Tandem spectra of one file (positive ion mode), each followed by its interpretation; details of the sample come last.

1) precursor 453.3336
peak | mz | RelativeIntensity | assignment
1 | 97.1003 | 1 | 
2 | 111.1204 | 2 | 
3 | 127.0378 | 3 | 
4 | 135.1207 | 3 | 
5 | 161.1295 | 5 | 
6 | 166.1580 | 1 | 
7 | 186.9660 | 1 | 
8 | 186.9829 | 2 | 
9 | 187.0357 | 100 | C9H8NaO3+
10 | 188.0400 | 10 | 
11 | 189.0451 | 2 | 
12 | 189.0916 | 2 | 
13 | 205.0462 | 7 | 
14 | 214.0932 | 1 | 
15 | 216.1964 | 2 | 
16 | 245.2695 | 2 | 
17 | 269.1550 | 2 | 
18 | 293.2092 | 2 | 
19 | 323.2989 | 1 | 
20 | 405.3427 | 2 | 
21 | 433.3901 | 1 | 
22 | 453.3390 | 17 | 
Interpretation: Ion formula probably C28H46NaO3+. Retention 9.1 min.
Structure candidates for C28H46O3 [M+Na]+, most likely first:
- Cc1c(O)cc2c(c1C=O)OC(C)(CCCC(C)CCCC(C)CCCC(C)C)CC2: 11%
- Cc1cc(O)c(C=O)c2c1OC(C)(CCCC(C)CCCC(C)CCCC(C)C)CC2: 10%
- CC(=O)c1c(O)ccc2c1OC(C)(CCCC(C)CCCC(C)CCCC(C)C)CC2: 6%
- CC(=O)c1cc2c(cc1O)OC(C)(CCCC(C)CCCC(C)CCCC(C)C)CC2: 4%
- not listed: 69%

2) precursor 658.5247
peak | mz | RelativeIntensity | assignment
1 | 95.0859 | 11 | C7H11+
2 | 147.1177 | 13 | 
3 | 151.0389 | 13 | C8H7O3+
4 | 151.0754 | 14 | C9H11O2+
5 | 151.1185 | 12 | 
6 | 169.0502 | 27 | C8H9O4+
7 | 179.0326 | 13 | C9H7O4+
8 | 191.1060 | 12 | C12H15O2+
9 | 195.0639 | 35 | C10H11O4+
10 | 197.0821 | 27 | C13H11NO+•
11 | 213.0767 | 15 | C10H13O5+
12 | 221.0429 | 53 | C11H9O5+
13 | 222.0488 | 13 | 
14 | 223.0583 | 24 | 
15 | 239.0568 | 23 | 
16 | 241.0704 | 100 | C11H13O6+
17 | 242.0725 | 11 | 
18 | 295.1141 | 31 | 
19 | 297.1308 | 22 | 
20 | 313.1400 | 12 | 
21 | 481.3092 | 11 | 
22 | 656.4843 | 11 | 
Interpretation: Ion formula probably C37H72NO8+. Retention 9.2 min.

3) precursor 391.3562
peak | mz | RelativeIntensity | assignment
1 | 97.0648 | 15 | C6H9O+
2 | 107.0844 | 11 | C8H11+
3 | 123.0440 | 27 | C7H7O2+
4 | 125.0598 | 99 | C7H9O2+
5 | 137.0605 | 14 | C8H9O2+
6 | 139.0755 | 50 | C8H11O2+
7 | 143.0693 | 26 | 
8 | 149.0257 | 11 | 
9 | 153.0888 | 69 | 
10 | 167.1056 | 43 | C10H15O2+
11 | 181.1236 | 51 | 
12 | 195.1318 | 10 | 
13 | 209.1527 | 24 | C13H21O2+
14 | 223.1745 | 15 | 
15 | 237.1850 | 19 | C15H25O2+
16 | 251.2028 | 19 | 
17 | 279.2346 | 15 | 
18 | 283.0352 | 9 | 
19 | 307.2557 | 13 | 
20 | 321.2738 | 12 | 
21 | 373.3439 | 10 | C26H45O+
22 | 391.3564 | 100 | precursor
Interpretation: Ion formula probably C26H47O2+. Retention 9.2 min.

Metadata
Organism: Acer (maple)
Mass spectrometer: maXis
Study design: Deconstruction of a lab-maintained Atta texana fungus garden into maple leaves, garden layers (top to bottom) and trash sections to map molecular changes as plant substrate is predigested. Extracts were profiled by LC-MS/MS.
Method: maXis Q-TOF, C18, positive ESI
Extract: DCM:MeOH 2:1
Material: maple leaves
Study: 3DAtta texana fungus garden
MassIVE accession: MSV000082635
